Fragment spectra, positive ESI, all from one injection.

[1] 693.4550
125.095:2;171.103:2;210.081:1;211.095:9;227.129:1 (C12H19O4+);437.216:11 (C21H34NaO8+);438.218:1;483.368:2;505.351:10;506.356:3;647.451:1 (C36H64NaO8+ (CH2O2 lost));691.438:2;691.513:2;693.453:100 (C37H66NaO10+ precursor)
What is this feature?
Best ion formula, uncertain: C37H66NaO10+. Elutes at 584 s.

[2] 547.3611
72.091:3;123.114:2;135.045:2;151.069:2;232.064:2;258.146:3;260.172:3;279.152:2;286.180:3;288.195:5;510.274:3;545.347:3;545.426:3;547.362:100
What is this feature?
Ion formula C30H52NaO7+; adduct and structure open. This ion alone may not settle the call. Elutes at 531 s.

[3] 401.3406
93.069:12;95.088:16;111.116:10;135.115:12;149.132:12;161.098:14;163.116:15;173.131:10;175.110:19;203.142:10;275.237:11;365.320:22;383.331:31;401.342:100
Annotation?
Ion formula C27H45O2+; adduct and structure open. Elutes at 578 s.

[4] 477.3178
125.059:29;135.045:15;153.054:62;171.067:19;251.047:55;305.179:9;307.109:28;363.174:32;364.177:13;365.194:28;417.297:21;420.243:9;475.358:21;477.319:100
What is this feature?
Best ion formula, uncertain: C26H46NaO6+. A better scan would help confirm this. Elutes at 587 s.

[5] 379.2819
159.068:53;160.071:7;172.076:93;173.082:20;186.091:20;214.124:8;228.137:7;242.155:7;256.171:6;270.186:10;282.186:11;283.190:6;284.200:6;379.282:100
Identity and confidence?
Ion formula C21H40NaO4+; adduct and structure open. This ion alone may not settle the call. Some main peaks are unassigned, so the spectrum may be mixed. Elutes at 513 s.

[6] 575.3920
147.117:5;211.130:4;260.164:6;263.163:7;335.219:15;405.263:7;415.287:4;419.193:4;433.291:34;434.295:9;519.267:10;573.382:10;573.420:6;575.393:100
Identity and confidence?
Fragments with one fitting formula: 147.117 C11H15+. No confident formula. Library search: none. Elutes at 588 s.

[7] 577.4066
123.115:6;183.100:6;255.123:7 (C13H19O5+);260.163:8;335.221:7;389.262:11;407.276:9 (C22H40NaO5+);417.298:10 (C24H42NaO4+);435.307:28 (C24H44NaO5+);436.319:8 (C26H44O5+•);501.378:9;575.378:6;575.406:6;577.407:100 (C32H58NaO7+ precursor)
Annotation?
Best ion formula, uncertain: C32H58NaO7+. Elutes at 607 s.

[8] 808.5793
86.096:12 (C5H12N+);146.982:100 (C2H5NaO4P+);184.073:43;603.536:15 (C39H71O4+);604.536:7;605.543:3;606.542:3;625.516:39;626.521:23;627.529:8;749.506:41 (C41H75NaO8P+ (C3H9N lost));750.512:24;751.518:9;808.579:85 (C44H84NNaO8P+ precursor)
What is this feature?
Ion formula C44H84NNaO8P+; adduct and structure open. Class: Glycerophospholipids. Elutes at 574 s.

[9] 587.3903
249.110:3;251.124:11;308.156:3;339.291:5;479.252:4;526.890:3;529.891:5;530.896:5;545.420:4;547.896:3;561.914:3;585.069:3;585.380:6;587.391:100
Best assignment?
Best ion formula, uncertain: C33H56NaO7+. A better scan would help confirm this. Elutes at 582 s.

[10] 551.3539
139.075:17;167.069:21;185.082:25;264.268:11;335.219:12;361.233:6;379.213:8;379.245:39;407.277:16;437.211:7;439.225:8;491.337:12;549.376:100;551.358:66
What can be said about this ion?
Best ion formula, uncertain: C31H51O8+. A better scan would help confirm this. Elutes at 571 s.

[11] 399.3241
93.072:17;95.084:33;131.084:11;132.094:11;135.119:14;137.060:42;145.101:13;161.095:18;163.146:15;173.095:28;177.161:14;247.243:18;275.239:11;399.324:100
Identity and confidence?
Best ion formula, uncertain: C27H43O2+. A better scan would help confirm this. Elutes at 582 s.

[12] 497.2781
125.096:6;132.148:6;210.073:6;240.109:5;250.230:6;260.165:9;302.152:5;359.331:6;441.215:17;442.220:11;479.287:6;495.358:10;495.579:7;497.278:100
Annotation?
Best ion formula, uncertain: C24H41N4O5S+. A better scan would help confirm this. Elutes at 571 s.

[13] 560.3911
190.122:8 (C12H16NO+);208.134:4 (C12H18NO2+);236.128:18 (C13H18NO3+);237.134:5;254.139:4 (C13H20NO4+);305.172:3 (C16H26NaO4+);388.246:11 (C21H35NNaO4+);448.269:11 (C23H39NNaO6+);449.269:3;500.369:21 (C29H51NNaO4+ (C2H4O2 lost));501.376:4;519.258:4;558.379:5;560.391:100 (C31H55NNaO6+ precursor)
Identity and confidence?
C31H55NNaO6+; most likely C31H55NO6 as [M+Na]+. No structure assigned. Elutes at 587 s.

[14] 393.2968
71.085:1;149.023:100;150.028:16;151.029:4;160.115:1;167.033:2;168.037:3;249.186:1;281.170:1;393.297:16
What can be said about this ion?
Ion formula C22H42NaO4+; adduct and structure open. A better scan would help confirm this. Elutes at 591 s.

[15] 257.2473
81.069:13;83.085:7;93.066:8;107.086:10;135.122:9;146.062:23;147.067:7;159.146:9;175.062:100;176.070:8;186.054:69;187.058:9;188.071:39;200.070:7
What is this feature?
Best ion formula, uncertain: C16H33O2+. A better scan would help confirm this. Some main peaks are unassigned, so the spectrum may be mixed. Elutes at 539 s.

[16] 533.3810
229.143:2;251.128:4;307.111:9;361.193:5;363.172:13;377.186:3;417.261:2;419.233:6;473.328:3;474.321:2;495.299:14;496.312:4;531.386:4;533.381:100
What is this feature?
No confident formula. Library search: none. Elutes at 590 s.

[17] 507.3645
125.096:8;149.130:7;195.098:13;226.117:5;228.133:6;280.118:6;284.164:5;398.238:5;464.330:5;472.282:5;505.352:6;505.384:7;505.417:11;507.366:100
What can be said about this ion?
Best ion formula, uncertain: C28H52NaO6+. Elutes at 587 s.

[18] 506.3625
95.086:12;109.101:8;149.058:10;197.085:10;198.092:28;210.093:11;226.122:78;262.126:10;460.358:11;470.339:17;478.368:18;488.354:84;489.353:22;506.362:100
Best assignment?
Precursor loses H2O to 488.354, CO to 478.368, CH2O2 to 460.358. Fragments with one fitting formula: 109.101 C8H13+, 95.086 C7H11+. No confident formula. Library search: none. Elutes at 605 s.

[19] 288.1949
128.052:2;147.069:4;159.070:2;172.078:3;174.058:3;175.063:33 (C10H9NO2+•);176.068:5;186.091:3 (C12H12NO+);187.060:4;188.071:5 (C11H10NO2+);202.078:3;286.158:2;286.181:3;288.196:100 (C18H26NO2+ precursor)
What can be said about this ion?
Ion formula C18H26NO2+; adduct and structure open. A better scan would help confirm this. Elutes at 560 s.

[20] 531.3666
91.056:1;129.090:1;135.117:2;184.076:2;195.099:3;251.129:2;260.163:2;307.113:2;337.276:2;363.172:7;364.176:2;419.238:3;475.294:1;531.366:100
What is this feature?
Best ion formula, uncertain: C30H52NaO6+. A better scan would help confirm this. Elutes at 564 s.

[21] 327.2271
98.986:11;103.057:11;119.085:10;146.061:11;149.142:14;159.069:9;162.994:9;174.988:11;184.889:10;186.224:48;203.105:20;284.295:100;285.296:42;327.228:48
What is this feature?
Fragments with one fitting formula: 119.085 C9H11+. No confident formula. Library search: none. Elutes at 550 s.

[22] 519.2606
101.058:2;159.066:2;232.134:12 (C14H18NO2+);233.137:2;240.136:3 (C14H19NNaO+);242.155:18;251.051:2;252.052:2;260.163:7;261.171:2 (C14H21N4O+);307.104:2;363.173:3;420.234:3;519.259:100 (C24H40N4NaO5S+ precursor)
What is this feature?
Best ion formula, uncertain: C24H40N4NaO5S+. This ion alone may not settle the call. Elutes at 601 s.

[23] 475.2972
210.079:10;211.082:4;251.046:75 (C12H12O4P+);252.050:15;296.918:6;307.110:100 (C16H20O4P+);308.112:17;363.172:90 (C20H28O4P+);364.174:27;419.235:13 (C24H36O4P+ (C4H8 lost));420.237:7;473.349:7;473.400:4;475.299:7 (C28H44O4P+ precursor)
What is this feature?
C28H44O4P+; most likely C28H43O4P as [M+H]+. No structure assigned. Class: Organic phosphoric acids and derivatives. Elutes at 605 s.
Candidates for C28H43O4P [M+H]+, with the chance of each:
  30% bis(2,4-ditert-butylphenyl) hydrogen phosphate, CC(C)(C)c1ccc(OP(=O)(O)Oc2ccc(C(C)(C)C)cc2C(C)(C)C)c(C(C)(C)C)c1
  7% bis(2,6-ditert-butylphenyl) hydrogen phosphate, CC(C)(C)c1cccc(C(C)(C)C)c1OP(=O)(O)Oc1c(C(C)(C)C)cccc1C(C)(C)C
  4% CC(C)(C)CC(C)(C)c1ccc(OP(=O)(O)Oc2ccc(C(C)(C)CC(C)(C)C)cc2)cc1
  3% bis(3,5-ditert-butylphenyl) hydrogen phosphate, CC(C)(C)c1cc(OP(=O)(O)Oc2cc(C(C)(C)C)cc(C(C)(C)C)c2)cc(C(C)(C)C)c1
  56% none of these

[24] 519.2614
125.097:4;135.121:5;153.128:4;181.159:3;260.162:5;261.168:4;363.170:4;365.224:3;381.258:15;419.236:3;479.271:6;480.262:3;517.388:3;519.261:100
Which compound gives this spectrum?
Fragments with one fitting formula: 153.128 C10H17O+, 125.097 C8H13O+. No confident formula. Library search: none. Elutes at 561 s.

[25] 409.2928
109.100:2 (C8H13+);181.053:2;183.103:2;183.116:2 (C14H15+);184.077:2;210.079:2;211.130:12 (C10H20NaO3+);216.147:2;239.161:5 (C12H24NaO3+);310.313:2;312.197:2;325.214:5;407.270:3;409.292:100 (C22H42NaO5+ precursor)
What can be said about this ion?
Best ion formula, uncertain: C22H42NaO5+. A better scan would help confirm this. Elutes at 515 s.

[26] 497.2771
123.121:7;157.087:7 (C8H13O3+);159.069:7 (C5H11N4S+);235.054:7;240.140:7;242.153:8 (C16H20NO+);251.095:5;260.164:53 (C16H22NO2+);261.166:11;280.128:7 (C13H18N3O4+);441.215:23 (C20H33N4O5S+ (C4H8 lost));495.314:9;495.351:6;497.279:100 (C24H41N4O5S+ precursor)
Identity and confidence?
Best ion formula, uncertain: C24H41N4O5S+. A better scan would help confirm this. Elutes at 594 s.
Candidates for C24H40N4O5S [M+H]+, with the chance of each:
  34% Cc1c(C)c(S(=O)(=O)NC(N)=NCCCC(N)C(=O)OC(C)(C)C)c(C)c2c1OC(C)(C)CC2
  66% none of these

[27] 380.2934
159.068:9 (C10H9NO+•);160.070:2;172.075:19 (C11H10NO+);173.083:2 (C11H11NO+•);174.087:1;186.091:3 (C12H12NO+);228.138:2 (C15H18NO+);242.155:1;268.170:1 (C18H22NO+);270.182:2;282.185:1 (C19H24NO+ (C7H14 lost));296.198:1;310.218:2;380.294:100 (C26H38NO+ precursor)
Which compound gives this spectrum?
Best ion formula, uncertain: C26H38NO+. Elutes at 516 s.
Candidates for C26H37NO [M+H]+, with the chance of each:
  19% CCCCCC=CCC=CCCCCCCCc1cc(=O)c2ccccc2[nH]1 (in silico)
  81% none of these

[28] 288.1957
133.087:2;146.062:6;147.067:3;159.067:3;161.049:2;175.016:2;175.063:34 (C10H9NO2+•);176.064:3;177.071:3;186.057:2;188.072:11;214.128:2;286.178:3;288.195:100 (C18H26NO2+ precursor)
Which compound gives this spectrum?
Ion formula C18H26NO2+; adduct and structure open. Class: Quinolines and derivatives. A better scan would help confirm this. Elutes at 518 s.

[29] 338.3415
83.086:70 (C6H11+);95.086:61 (C7H11+);97.101:77 (C7H13+);107.086:50 (C8H11+);109.101:63 (C8H13+);111.080:71 (C7H11O+);114.092:59 (C6H12NO+);121.102:55 (C9H13+);128.108:67 (C7H14NO+);135.117:75 (C10H15+);149.133:69 (C11H17+);163.149:58 (C12H19+);303.304:58 (C22H39+ (H2O + NH3 lost));338.342:100 (C22H44NO+ precursor)
Annotation?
C22H44NO+; most likely C22H43NO as [M+H]+. No structure assigned. Class: Fatty Acyls. Elutes at 597 s.

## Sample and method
Source: Pseudomonas aeruginosa
MS platform: impact
Study design: Pseudomonas aeruginosa PAO1 was grown statically for 72 h in nine artificial sputum media formulations and LB to compare secondary metabolite production. Each medium had growth wells and cell-free control wells. A follow-up compared SCFM1 with SCFM1 plus porcine gastric mucin.
Preparation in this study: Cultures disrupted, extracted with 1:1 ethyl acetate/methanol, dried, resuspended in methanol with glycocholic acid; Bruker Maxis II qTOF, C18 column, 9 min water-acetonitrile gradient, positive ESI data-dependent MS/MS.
Run details: setting: static 24-well plate, 37 C; porcine gastric mucin % w/v: 0.5; medium: Winstanley artificial sputum medium; strain: PAO1; time: 72 h
Data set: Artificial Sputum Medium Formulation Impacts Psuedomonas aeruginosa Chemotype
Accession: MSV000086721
